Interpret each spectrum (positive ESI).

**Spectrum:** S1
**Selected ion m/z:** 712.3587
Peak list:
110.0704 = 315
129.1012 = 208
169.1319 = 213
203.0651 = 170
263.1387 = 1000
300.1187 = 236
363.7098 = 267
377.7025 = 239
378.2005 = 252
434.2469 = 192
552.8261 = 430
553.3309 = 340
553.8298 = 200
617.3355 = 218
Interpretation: Low-mass fragments fit 110.0704 C5H8N3+. Often a marker: 110.0704 (histidine immonium); isomers are possible. RT = 5.5 min

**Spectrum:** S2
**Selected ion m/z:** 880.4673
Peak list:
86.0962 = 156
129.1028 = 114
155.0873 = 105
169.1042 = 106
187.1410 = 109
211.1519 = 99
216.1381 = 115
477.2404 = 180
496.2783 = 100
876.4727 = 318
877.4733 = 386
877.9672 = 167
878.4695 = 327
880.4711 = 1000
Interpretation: Low-mass fragments fit 86.0962 C5H12N+. Often a marker: 86.0962 (leucine or isoleucine immonium); isomers are possible. RT = 5.6 min

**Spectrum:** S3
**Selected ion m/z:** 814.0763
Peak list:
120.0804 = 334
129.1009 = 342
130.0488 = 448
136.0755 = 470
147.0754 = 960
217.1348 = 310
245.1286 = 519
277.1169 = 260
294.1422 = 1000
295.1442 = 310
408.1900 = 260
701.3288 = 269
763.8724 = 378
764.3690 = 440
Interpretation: Low-mass fragments fit 147.0754 C5H11N2O3+, 130.0488 C5H8NO3+. RT = 5.7 min

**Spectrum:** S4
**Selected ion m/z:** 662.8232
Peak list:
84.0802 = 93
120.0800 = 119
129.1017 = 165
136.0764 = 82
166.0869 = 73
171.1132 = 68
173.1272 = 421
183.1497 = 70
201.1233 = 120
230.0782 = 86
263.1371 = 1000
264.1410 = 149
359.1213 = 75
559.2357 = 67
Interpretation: Low-mass fragments fit 166.0869 C9H12NO2+, 136.0764 C8H10NO+, 84.0802 C5H10N+. RT = 5.5 min

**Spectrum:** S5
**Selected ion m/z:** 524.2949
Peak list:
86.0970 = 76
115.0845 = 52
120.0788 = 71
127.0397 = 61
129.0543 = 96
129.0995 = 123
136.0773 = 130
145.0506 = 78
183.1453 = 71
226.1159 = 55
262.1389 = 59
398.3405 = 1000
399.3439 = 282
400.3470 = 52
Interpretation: Low-mass fragments fit 127.0397 C6H7O3+, 86.0970 C5H12N+. RT = 5.7 min

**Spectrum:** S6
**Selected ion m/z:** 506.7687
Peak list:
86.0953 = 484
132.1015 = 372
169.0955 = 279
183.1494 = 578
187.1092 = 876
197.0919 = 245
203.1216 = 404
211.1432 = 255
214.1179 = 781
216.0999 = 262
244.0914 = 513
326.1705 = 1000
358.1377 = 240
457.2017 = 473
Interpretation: Not annotated. RT = 5.6 min

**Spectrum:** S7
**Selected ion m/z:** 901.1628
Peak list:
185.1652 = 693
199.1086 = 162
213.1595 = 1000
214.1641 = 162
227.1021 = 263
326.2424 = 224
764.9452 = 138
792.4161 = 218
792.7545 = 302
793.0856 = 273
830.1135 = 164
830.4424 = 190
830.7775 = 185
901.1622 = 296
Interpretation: Not annotated. RT = 5.6 min

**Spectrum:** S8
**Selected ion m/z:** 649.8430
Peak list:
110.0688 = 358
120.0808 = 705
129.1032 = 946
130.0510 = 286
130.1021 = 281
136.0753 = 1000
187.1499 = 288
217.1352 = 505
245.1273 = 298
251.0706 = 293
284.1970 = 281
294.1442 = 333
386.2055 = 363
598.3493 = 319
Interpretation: No confident match or formula. RT = 5.6 min

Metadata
Organism or sample type: Solanum tuberosum
Mass spectrometer: maXis Impact
This injection: treatment: Steamed; strain: Mountain Rose; method: C18 reversed-phase, positive polarity, maXis Impact; material: potato tuber; flesh color: Red
Dataset: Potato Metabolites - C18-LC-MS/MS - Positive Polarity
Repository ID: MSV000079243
